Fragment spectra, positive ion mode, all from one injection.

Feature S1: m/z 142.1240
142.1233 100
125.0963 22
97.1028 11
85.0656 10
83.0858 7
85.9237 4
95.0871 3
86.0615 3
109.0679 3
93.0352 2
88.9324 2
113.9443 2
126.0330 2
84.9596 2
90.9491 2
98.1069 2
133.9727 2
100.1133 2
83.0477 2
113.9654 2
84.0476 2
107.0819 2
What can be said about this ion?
Best ion formula, uncertain: C8H16NO+. Eluted at 2.3 min.
Peak formulas, by exact mass: 83.0858 C6H11+ | 85.0656 C5H9O+ | 86.0615 C4H8NO+ | 95.0871 C7H11+ | 97.1028 C7H13+ | 100.1133 C6H14N+ | 125.0963 C8H13O+ | 142.1233 C8H16NO+ precursor

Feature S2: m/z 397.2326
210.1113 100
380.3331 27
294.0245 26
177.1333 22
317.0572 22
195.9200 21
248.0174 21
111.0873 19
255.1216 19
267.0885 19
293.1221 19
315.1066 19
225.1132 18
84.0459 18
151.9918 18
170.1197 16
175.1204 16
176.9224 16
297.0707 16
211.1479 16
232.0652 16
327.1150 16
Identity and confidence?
Ion formula C18H34N2NaO6+; adduct and structure open. This ion alone may not settle the call. Eluted at 2.3 min.

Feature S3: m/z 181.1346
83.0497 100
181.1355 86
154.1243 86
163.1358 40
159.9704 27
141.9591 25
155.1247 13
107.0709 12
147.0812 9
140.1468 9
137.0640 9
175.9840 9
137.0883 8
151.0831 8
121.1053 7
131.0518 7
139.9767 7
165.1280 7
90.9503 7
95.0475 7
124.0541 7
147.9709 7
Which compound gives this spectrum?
Likely formula C10H16N2O ([M+H]+, ion C10H17N2O+). Eluted at 2.8 min.
Peak formulas, by exact mass: 83.0497 C5H7O+ | 154.1243 C9H16NO+ | 181.1355 C10H17N2O+ precursor

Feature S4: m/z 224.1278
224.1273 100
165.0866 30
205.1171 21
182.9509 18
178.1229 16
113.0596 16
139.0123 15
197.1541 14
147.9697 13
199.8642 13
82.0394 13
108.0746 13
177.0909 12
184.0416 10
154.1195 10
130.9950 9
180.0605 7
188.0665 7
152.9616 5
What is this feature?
Best ion formula, uncertain: C10H19NNaO3+. This ion alone may not settle the call. Eluted at 2.8 min.

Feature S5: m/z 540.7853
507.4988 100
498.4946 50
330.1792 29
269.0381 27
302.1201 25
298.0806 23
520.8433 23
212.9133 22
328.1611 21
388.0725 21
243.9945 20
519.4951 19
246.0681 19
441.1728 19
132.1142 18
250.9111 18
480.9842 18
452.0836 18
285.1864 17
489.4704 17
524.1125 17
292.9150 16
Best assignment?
Small ions: 132.1142 C5H14N3O+. No formula scored well. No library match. Eluted at 2.9 min.

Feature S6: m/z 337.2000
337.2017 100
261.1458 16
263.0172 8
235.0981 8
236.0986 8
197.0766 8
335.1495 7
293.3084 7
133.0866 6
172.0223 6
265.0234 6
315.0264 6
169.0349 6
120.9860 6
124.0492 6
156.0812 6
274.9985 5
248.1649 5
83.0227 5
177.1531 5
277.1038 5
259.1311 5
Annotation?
Small ions: 156.0812 C11H10N+. No formula scored well. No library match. Eluted at 3.0 min.

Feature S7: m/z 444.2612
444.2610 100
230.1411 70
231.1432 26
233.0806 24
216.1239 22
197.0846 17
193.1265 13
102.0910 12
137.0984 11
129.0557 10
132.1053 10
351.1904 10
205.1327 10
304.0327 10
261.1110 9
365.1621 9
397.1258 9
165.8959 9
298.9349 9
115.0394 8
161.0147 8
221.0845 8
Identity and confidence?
Small ions: 115.0394 C5H7O3+. No formula scored well. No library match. Eluted at 3.2 min.

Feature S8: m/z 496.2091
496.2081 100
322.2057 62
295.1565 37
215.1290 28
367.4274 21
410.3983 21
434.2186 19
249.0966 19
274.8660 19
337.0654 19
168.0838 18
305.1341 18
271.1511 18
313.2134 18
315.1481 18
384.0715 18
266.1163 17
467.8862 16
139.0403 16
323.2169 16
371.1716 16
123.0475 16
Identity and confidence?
Small ions: 139.0403 C7H7O3+. No formula scored well. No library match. Eluted at 3.2 min.

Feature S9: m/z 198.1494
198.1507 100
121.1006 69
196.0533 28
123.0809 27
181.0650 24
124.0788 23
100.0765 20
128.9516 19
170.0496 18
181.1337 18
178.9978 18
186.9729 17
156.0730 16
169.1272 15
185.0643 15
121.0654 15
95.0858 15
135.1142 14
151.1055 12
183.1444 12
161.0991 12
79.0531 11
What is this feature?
Likely formula C11H19NO2 ([M+H]+, ion C11H20NO2+). Eluted at 3.3 min.

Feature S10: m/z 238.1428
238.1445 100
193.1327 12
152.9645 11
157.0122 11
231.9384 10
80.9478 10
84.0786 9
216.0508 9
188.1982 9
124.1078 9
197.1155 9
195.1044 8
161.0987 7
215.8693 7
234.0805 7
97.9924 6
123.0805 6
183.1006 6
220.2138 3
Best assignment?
Ion formula C11H21NNaO3+; adduct and structure open. This ion alone may not settle the call. Eluted at 3.3 min.

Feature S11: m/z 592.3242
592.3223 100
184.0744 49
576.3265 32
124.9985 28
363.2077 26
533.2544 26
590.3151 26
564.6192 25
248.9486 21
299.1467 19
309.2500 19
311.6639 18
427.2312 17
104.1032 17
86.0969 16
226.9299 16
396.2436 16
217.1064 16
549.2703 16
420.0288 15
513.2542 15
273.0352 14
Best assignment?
Neutral losses: C3H9N to 533.2544. Small ions: 86.0969 C5H12N+. No formula scored well. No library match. Eluted at 3.7 min.

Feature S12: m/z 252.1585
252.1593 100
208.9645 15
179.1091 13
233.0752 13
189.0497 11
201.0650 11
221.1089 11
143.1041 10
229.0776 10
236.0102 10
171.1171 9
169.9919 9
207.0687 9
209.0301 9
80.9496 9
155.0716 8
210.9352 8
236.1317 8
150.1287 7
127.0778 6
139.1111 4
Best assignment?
Best ion formula, uncertain: C12H23NNaO3+. This ion alone may not settle the call. Eluted at 3.9 min.

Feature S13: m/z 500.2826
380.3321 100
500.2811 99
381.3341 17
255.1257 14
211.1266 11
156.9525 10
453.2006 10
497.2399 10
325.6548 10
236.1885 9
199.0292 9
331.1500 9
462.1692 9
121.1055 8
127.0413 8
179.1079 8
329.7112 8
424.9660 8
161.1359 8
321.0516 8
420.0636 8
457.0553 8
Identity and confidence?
Best ion formula, uncertain: C27H43NNaO4S+. Eluted at 4.3 min.
Peak formulas, by exact mass: 161.1359 C9H21S+ | 179.1079 C11H15O2+ | 236.1885 C11H26NO4+ | 380.3321 C25H43NNa+

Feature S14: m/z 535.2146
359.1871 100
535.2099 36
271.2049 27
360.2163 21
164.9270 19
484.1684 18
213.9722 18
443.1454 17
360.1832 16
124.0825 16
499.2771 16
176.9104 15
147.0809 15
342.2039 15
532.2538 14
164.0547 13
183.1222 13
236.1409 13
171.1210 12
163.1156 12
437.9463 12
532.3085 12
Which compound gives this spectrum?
Best ion formula, uncertain: C26H40KO7S+. This ion alone may not settle the call. Eluted at 4.4 min.
Peak formulas, by exact mass: 147.0809 C10H11O+ | 163.1156 C8H19OS+ | 164.9270 CH2KO5S+ | 171.1210 C10H19S+ | 183.1222 C11H19S+ | 236.1409 C14H20O3+• | 484.1684 C25H33KO5S+• | 535.2099 C26H40KO7S+ precursor

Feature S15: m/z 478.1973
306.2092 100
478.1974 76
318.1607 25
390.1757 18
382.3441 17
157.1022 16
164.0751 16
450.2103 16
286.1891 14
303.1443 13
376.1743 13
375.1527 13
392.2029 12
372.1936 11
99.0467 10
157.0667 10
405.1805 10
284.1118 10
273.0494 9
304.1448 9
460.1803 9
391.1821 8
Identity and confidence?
Small ions: 157.1022 C12H13+. No formula scored well. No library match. Eluted at 4.4 min.

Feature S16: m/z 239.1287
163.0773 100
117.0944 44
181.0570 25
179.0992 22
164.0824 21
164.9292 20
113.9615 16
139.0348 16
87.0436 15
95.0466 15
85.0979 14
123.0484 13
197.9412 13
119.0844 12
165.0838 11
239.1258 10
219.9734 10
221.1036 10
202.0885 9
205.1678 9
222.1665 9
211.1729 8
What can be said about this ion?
Best ion formula, uncertain: C13H19O4+. This spectrum alone may not be enough to confirm it. Much of the strong signal is not assigned to this ion. Eluted at 4.4 min.

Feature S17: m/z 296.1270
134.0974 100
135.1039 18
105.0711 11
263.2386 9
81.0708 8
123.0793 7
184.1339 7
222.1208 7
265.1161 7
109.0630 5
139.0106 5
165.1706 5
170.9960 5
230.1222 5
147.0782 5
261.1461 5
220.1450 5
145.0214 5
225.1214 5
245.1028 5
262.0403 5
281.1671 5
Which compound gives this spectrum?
Tentatively Norfluoxetine, NCCC(Oc1ccc(C(F)(F)F)cc1)c1ccccc1 (C16H16F3NO, [M+H]+). Eluted at 4.5 min.
Peak formulas, by exact mass: 81.0708 C6H9+ | 135.1039 C9H13N+•
Ranked candidates for C16H16F3NO [M+H]+: Norfluoxetine, NCCC(Oc1ccc(C(F)(F)F)cc1)c1ccccc1: 0.58 | none of these: 0.42

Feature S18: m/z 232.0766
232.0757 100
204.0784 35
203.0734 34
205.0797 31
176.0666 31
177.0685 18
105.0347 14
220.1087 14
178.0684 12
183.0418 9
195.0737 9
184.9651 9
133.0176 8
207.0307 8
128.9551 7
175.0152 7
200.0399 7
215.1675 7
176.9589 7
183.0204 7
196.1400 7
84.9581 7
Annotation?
Best ion formula, uncertain: C16H10NO+. This ion alone may not settle the call. Eluted at 4.8 min.

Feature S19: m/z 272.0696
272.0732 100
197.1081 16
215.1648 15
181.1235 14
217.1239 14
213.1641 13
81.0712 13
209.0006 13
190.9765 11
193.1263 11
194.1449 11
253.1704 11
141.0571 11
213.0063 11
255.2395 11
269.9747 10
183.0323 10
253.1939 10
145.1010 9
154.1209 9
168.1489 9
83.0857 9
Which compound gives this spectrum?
Small ions: 83.0857 C6H11+, 81.0712 C6H9+. No formula scored well. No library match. Eluted at 4.8 min.

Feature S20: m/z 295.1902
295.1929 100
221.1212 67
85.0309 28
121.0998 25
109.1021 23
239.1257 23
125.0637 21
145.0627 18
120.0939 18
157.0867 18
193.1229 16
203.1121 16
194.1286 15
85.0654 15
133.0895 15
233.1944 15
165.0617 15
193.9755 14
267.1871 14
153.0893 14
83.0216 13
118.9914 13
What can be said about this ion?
Best ion formula, uncertain: C17H27O4+. Much of the strong signal is not assigned to this ion. Eluted at 6.0 min.

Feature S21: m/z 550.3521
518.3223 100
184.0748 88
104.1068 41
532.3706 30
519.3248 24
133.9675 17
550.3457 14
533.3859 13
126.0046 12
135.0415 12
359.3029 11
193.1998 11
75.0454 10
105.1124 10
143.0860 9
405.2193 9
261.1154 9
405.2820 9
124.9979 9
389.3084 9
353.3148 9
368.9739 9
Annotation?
Best ion formula, uncertain: C27H53NO8P+. Eluted at 6.4 min.

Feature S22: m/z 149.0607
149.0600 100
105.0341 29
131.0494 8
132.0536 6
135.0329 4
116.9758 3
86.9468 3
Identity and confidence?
Tentatively Cinnamic acid, O=C(O)C=Cc1ccccc1 (C9H8O2, [M+H]+). Eluted at 6.5 min.
Peak formulas, by exact mass: 105.0341 C7H5O+ | 131.0494 C9H7O+ | 149.0600 C9H9O2+ precursor
Ranked candidates for C9H8O2 [M+H]+: Cinnamic acid, O=C(O)C=Cc1ccccc1: 0.53 | Vinyl benzoate, C=COC(=O)c1ccccc1: 0.05 | none of these: 0.42

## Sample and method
Sample origin: Homo sapiens
Acquired on: maXis 4G
Preparation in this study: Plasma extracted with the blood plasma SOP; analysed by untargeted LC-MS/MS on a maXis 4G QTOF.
Material: blood plasma
Clinical group: healthy
Project: Nobel twin study blood plasma
MassIVE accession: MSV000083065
